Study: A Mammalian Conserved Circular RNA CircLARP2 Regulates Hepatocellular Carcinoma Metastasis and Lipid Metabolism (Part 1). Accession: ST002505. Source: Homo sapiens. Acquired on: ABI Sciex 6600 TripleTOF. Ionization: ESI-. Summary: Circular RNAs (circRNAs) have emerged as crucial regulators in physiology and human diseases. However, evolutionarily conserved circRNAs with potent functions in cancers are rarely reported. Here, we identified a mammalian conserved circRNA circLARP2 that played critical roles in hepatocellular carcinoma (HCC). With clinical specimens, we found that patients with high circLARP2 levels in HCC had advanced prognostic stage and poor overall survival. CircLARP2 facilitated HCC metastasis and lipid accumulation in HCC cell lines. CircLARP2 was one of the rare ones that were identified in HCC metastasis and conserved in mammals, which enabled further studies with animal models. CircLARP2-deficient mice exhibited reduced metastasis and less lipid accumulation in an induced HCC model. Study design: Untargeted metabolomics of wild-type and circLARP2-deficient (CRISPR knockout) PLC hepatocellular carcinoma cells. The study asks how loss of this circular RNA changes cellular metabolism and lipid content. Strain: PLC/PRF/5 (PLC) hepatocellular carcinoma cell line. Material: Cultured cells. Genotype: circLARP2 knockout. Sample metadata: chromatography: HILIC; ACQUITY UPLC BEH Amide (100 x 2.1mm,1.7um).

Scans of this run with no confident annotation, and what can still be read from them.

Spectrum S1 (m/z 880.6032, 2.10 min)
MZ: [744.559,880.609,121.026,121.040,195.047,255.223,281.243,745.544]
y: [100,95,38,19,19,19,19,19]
Best ion formula, uncertain: C49H87NO10P-. A better scan would help confirm this.

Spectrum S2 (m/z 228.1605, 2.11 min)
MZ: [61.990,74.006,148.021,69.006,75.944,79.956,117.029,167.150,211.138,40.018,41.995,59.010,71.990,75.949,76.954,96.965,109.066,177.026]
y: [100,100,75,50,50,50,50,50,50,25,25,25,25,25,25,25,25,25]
By mass alone: 109.066 C7H9O-, 40.018 C2H2N-. The spectrum may be mixed.

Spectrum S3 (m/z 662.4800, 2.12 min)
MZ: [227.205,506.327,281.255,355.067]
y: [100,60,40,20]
Best ion formula, uncertain: C35H69NO8P-. A better scan would help confirm this.

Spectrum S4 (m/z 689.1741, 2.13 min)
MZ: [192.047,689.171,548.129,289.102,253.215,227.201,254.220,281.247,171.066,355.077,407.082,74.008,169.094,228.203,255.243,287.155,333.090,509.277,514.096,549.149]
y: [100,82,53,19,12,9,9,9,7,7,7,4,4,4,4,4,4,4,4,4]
ion: ["C8H11NNaOS-","precursor",null,null,null,null,null,null,null,null,null,null,null,null,null,null,null,null,null,null]
Best ion formula, uncertain: C32H34N4NaO8S2-. Another ion of the same compound would help confirm this. The spectrum may be mixed.

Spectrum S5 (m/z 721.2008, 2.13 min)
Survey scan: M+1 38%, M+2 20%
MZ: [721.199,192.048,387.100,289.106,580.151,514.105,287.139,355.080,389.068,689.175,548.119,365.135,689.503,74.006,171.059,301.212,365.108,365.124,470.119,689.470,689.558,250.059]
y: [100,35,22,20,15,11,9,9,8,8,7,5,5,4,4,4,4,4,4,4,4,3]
Best ion formula, uncertain: C30H34BrN12O5-. A better scan would help confirm this.
Chance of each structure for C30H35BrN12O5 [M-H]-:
- Brostallicin, C=C(Br)C(=O)Nc1cc(C(=O)Nc2cc(C(=O)Nc3cc(C(=O)Nc4cc(C(=O)NCCNC(=N)N)n(C)c4)n(C)c3)n(C)c2)n(C)c1: 18%
- none of these: 82%

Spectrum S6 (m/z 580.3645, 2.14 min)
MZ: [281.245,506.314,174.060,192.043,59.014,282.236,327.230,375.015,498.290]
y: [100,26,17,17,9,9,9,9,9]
Best ion formula, uncertain: C28H55NO9P-. Much of the strong signal is not assigned to this ion. The spectrum may be mixed.

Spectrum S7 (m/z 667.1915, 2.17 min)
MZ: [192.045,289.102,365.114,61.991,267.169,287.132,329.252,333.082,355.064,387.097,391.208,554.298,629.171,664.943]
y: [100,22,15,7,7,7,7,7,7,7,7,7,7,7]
ion: [null,null,null,null,null,null,null,null,null,null,null,null,"C29H33N4O8S2- (C3H2 lost)",null]
Best ion formula, uncertain: C32H35N4O8S2-. A better scan would help confirm this.
Chance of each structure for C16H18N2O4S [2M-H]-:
- Penicillin G, CC1(C)SC2C(NC(=O)Cc3ccccc3)C(=O)N2C1C(=O)O: 30%
- none of these: 70%

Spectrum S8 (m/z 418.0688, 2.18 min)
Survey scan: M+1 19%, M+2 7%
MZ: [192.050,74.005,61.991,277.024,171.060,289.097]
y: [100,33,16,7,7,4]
Candidate ion formulas, none certain: C16H15F3N3O5S- (score 0.36, explains 87%); C19H17FN3O3S2- (score 0.08, explains 87%).
